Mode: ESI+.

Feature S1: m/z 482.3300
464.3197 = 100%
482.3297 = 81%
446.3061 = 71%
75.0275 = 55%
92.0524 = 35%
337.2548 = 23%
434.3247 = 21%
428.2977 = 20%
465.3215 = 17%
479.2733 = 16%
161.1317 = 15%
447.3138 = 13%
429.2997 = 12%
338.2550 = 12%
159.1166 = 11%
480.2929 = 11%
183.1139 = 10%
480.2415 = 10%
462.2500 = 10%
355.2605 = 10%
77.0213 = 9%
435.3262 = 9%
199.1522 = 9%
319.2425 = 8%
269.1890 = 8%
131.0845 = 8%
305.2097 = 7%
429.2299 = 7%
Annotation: Precursor loses H2O to 464.3197, CH4S to 434.3247, 3 H2O to 428.2977. Low-mass fragments fit 161.1317 C12H17+, 159.1166 C12H15+, 131.0845 C10H11+. No formula scored well. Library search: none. It comes off at 5.2 min.

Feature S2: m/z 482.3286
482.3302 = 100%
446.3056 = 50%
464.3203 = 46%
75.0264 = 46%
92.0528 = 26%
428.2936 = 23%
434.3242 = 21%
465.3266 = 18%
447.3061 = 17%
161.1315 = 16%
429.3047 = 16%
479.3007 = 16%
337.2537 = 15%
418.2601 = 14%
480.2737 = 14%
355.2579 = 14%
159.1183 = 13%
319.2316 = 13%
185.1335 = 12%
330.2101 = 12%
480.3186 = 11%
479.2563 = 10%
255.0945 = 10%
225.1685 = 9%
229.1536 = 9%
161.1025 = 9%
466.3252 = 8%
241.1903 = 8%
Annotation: Precursor loses 2 H2O to 446.3056, CH4S to 434.3242. Low-mass fragments fit 161.1315 C12H17+. No formula scored well. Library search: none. It comes off at 5.2 min.

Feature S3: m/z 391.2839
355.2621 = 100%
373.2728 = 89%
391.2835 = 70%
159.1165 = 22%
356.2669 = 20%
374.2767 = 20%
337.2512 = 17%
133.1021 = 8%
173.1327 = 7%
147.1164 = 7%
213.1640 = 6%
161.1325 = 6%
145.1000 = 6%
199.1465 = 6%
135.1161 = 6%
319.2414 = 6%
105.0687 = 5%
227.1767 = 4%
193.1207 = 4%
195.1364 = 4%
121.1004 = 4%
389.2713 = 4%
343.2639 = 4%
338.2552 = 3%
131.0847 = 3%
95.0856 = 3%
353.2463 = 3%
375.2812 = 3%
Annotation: [M+H-H2O]+ of C24H40O5; a weak lead is cholic acid, CC(CCC(=O)O)C1CCC2C3C(O)CC4CC(O)CCC4(C)C3CC(O)C12C or something close to it. Likely class: Steroids and steroid derivatives. Confidence 0.59. It comes off at 5.2 min.
Peak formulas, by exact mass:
  105.0687 = C8H9+
  135.1161 = C10H15+
  145.1000 = C11H13+
  147.1164 = C11H15+
  159.1165 = C12H15+
  161.1325 = C12H17+
  173.1327 = C13H17+
  193.1207 = C12H17O2+
  199.1465 = C15H19+
  213.1640 = C16H21+
  319.2414 = C24H31+ (H8O4 lost)
  337.2512 = C24H33O+ (3 H2O lost)
  355.2621 = C24H35O2+ (2 H2O lost)
  373.2728 = C24H37O3+ (H2O lost)
  391.2835 = C24H39O4+ (precursor)
Possible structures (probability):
  3beta-Hydroxy-11-oxo-5beta-cholan-24-oic Acid, CC(CCC(=O)O)C1CCC2C3CCC4CC(O)CCC4(C)C3C(=O)CC12C as [M+H]+, p=6%
  cholic acid, CC(CCC(=O)O)C1CCC2C3C(O)CC4CC(O)CCC4(C)C3CC(O)C12C as [M+H-H2O]+, p=4%
  3a,7k-chenodeoxy-cholic-acid, CC(CCC(=O)O)C1CCC2C3C(=O)CC4CC(O)CCC4(C)C3CCC12C as [M+H]+, p=4%
  none of these, p=86%

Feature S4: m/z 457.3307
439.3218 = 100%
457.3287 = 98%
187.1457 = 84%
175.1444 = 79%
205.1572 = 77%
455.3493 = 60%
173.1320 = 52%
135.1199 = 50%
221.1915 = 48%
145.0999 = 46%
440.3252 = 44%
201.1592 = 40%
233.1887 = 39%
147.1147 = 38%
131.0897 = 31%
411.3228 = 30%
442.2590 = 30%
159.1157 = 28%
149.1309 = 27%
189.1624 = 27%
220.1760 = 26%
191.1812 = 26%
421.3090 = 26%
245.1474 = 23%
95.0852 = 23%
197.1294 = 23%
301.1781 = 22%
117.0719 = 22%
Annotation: Ion formula C29H45O4+; adduct and structure open. It comes off at 5.2 min.

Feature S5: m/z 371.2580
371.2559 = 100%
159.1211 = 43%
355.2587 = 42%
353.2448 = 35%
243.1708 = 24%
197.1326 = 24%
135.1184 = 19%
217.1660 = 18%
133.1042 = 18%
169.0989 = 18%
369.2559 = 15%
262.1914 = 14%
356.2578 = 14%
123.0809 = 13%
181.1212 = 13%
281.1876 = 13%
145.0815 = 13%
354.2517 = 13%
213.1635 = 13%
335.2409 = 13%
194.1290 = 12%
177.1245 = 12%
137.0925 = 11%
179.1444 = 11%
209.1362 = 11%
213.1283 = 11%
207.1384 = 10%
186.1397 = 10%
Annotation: Tentative composition C24H35O3+. It comes off at 5.2 min.

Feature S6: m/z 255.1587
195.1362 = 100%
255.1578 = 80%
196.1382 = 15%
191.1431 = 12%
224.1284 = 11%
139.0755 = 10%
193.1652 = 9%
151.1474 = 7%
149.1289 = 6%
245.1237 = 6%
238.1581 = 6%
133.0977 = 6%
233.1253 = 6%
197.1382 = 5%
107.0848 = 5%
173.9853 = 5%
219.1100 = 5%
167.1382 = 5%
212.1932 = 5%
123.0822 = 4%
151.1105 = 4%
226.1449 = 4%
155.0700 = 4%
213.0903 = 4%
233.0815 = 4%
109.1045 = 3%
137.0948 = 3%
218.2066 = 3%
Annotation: Tentative composition C14H23O4+. The call may need more than this one scan. It comes off at 5.2 min.

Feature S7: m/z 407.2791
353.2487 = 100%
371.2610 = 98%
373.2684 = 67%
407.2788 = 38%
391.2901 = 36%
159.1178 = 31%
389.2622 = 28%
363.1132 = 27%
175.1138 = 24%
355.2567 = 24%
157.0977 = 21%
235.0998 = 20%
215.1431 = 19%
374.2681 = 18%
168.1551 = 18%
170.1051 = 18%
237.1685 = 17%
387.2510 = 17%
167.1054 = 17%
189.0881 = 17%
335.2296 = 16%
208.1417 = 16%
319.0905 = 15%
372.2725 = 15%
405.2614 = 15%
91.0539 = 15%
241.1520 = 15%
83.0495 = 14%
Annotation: Tentative composition C24H39O5+. Much of the strong signal is not assigned to this ion. It comes off at 5.2 min.

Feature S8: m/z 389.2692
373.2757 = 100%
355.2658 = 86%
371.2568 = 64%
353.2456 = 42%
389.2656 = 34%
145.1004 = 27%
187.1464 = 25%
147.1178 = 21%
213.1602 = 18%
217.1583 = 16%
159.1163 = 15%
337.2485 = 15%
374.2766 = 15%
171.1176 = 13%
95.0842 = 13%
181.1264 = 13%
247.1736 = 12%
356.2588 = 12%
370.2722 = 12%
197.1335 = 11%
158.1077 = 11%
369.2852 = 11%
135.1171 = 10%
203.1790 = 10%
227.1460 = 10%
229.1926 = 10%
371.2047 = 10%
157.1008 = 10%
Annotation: Tentative composition C24H37O4+. It comes off at 5.2 min.

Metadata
Organism: Mus musculus
Acquired on: maXis
Sample metadata: health: autism spectrum disorder model
Title: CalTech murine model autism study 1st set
